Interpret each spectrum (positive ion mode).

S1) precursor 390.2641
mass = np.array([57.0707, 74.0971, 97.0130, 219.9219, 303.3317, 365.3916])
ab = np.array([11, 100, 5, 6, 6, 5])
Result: Composition C23H36NO4+; not identified further. This scan alone may not settle the call. Estimated probability 0.96. RT 9.0 min.
Assigned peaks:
57.0707 C4H9+
74.0971 C4H12N+

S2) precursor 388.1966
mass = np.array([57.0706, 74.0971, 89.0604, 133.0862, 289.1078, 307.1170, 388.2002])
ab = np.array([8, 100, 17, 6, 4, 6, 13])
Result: Ranked ion formulas (unconfirmed): C18H30NO8+ (60% of fragment height). If C18H30NO8+: main product ions: 133.0862 C6H13O3+, 89.0604 C4H9O2+, 57.0706 C4H9+. RT 3.1 min.

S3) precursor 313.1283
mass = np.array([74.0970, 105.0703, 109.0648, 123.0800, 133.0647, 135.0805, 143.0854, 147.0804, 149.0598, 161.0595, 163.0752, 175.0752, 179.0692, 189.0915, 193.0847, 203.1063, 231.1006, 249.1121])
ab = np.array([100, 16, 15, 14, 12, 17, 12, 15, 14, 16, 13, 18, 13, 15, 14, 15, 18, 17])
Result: Tentative composition C15H21O7+. Estimated probability 0.63. RT 3.1 min.
Assigned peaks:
105.0703 C8H9+
109.0648 C7H9O+
123.0800 C8H11O+
133.0647 C9H9O+
135.0805 C9H11O+
143.0854 C11H11+
147.0804 C10H11O+
149.0598 C9H9O2+
161.0595 C10H9O2+
163.0752 C10H11O2+
175.0752 C11H11O2+
189.0915 C12H13O2+
249.1121 C14H17O4+

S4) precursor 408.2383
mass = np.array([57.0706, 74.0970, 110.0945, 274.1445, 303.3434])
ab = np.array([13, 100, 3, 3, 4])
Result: Tentative composition C22H34NO6+. Estimated probability 0.58. RT 7.2 min.
Assigned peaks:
57.0706 C4H9+
74.0970 C4H12N+

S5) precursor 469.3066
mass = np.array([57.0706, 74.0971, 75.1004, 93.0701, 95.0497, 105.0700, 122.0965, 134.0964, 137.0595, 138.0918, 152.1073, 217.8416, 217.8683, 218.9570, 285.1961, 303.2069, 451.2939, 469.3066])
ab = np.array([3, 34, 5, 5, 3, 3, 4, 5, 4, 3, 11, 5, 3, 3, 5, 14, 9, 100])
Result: Tentative composition C28H41N2O4+. Estimated probability 0.79. RT 5.5 min.
Assigned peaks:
57.0706 C4H9+
74.0971 C4H12N+
93.0701 C7H9+
95.0497 C6H7O+
105.0700 C8H9+
122.0965 C8H12N+
134.0964 C9H12N+
137.0595 C8H9O2+
138.0918 C8H12NO+
152.1073 C9H14NO+
303.2069 C18H27N2O2+
469.3066 C28H41N2O4+ (precursor)

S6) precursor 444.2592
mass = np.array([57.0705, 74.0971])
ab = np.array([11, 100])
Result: Tentative composition C22H38NO8+. Estimated probability 0.82. RT 6.7 min.
Assigned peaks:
57.0705 C4H9+
74.0971 C4H12N+

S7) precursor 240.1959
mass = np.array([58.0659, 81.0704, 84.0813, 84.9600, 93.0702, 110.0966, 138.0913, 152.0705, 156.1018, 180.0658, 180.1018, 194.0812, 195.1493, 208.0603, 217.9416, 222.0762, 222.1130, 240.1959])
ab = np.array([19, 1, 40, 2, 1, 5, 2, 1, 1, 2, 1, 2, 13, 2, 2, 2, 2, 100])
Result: Tentative composition C14H26NO2+. Estimated probability 0.63. RT 3.0 min.
Assigned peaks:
58.0659 C3H8N+
84.0813 C5H10N+
110.0966 C7H12N+
138.0913 C8H12NO+
240.1959 C14H26NO2+ (precursor)

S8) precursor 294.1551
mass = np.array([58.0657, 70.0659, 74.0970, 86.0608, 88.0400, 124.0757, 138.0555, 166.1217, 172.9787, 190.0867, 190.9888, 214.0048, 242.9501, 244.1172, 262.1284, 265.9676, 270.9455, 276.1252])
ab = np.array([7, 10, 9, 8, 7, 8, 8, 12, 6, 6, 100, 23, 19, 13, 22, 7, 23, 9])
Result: Tentative composition C12H24NO7+. This spectrum alone may not be enough to confirm it. RT 0.9 min.

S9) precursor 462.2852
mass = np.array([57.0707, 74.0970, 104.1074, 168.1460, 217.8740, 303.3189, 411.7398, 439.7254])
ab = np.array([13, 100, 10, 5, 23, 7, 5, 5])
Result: Fragments with one fitting formula: 104.1074 C5H14NO+, 74.0970 C4H12N+. Ranked ion formulas (unconfirmed): C26H40NO6+ (43% of fragment height). RT 9.0 min.

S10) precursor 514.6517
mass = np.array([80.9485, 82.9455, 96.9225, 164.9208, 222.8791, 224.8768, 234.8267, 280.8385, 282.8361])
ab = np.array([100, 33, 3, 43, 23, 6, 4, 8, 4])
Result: Reads as inorganic or metal-containing ion. Estimated probability 0.80. RT 0.7 min.

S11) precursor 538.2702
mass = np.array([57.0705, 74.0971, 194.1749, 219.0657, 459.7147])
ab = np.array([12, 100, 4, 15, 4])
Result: Fragments with one fitting formula: 74.0971 C4H12N+, 57.0705 C4H9+. Ranked ion formulas (unconfirmed): C20H44NO15+ (81% of fragment height); C33H36N3O4+ (81% of fragment height). RT 9.3 min.

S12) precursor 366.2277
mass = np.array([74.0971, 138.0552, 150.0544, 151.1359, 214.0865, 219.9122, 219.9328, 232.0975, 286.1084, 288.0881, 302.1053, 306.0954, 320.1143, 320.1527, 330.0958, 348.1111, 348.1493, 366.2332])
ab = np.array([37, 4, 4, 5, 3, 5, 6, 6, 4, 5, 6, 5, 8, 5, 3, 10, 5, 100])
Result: Fragments with one fitting formula: 138.0552 C7H8NO2+, 74.0971 C4H12N+. RT 2.5 min.

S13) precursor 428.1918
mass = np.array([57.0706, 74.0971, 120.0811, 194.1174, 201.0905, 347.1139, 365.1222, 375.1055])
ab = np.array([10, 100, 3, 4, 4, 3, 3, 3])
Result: Tentative composition C20H30NO9+. Another ion of the same compound would help confirm this. Estimated probability 0.80. RT 3.1 min.
Assigned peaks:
57.0706 C4H9+
194.1174 C11H16NO2+

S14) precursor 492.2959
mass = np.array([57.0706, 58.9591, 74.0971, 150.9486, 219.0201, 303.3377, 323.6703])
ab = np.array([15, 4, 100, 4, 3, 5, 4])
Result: Tentative composition C22H46NNaO7P+. The selected precursor is its M+2 isotope peak. Estimated probability 0.55. RT 9.1 min.

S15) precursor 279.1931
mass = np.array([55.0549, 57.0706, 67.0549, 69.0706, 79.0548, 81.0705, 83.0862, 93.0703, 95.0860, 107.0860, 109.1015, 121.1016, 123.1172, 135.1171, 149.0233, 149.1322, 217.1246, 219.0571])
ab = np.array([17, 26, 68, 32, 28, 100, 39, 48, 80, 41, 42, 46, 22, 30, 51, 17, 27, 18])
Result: Fragments with one fitting formula: 123.1172 C9H15+, 109.1015 C8H13+, 95.0860 C7H11+, 83.0862 C6H11+, 81.0705 C6H9+, 79.0548 C6H7+, 69.0706 C5H9+, 67.0549 C5H7+, 57.0706 C4H9+, 55.0549 C4H7+. RT 10.4 min.

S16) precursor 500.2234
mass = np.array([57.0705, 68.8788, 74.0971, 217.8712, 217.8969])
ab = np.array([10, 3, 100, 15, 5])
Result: Fragments with one fitting formula: 74.0971 C4H12N+, 57.0705 C4H9+. RT 9.8 min.

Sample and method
Source given for the study: environmental samples
Acquired on: Q Exactive HF
Preparation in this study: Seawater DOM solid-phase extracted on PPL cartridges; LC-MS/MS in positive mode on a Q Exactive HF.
Sample: method: LC-MS/MS positive mode, Q Exactive HF; material: seawater dissolved organic matter; extract: PPL solid-phase extraction; setting: ocean cast 67
Data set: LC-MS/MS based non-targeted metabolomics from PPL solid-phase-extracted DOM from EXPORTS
